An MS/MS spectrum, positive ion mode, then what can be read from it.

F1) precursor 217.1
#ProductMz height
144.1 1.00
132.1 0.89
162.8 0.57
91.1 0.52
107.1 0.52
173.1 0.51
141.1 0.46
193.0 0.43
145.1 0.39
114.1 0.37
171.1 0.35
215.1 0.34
Tentative composition C13H17N2O+. Retention 1.8 min.

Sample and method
Study organism: Homo sapiens
MS platform: maXis
Project: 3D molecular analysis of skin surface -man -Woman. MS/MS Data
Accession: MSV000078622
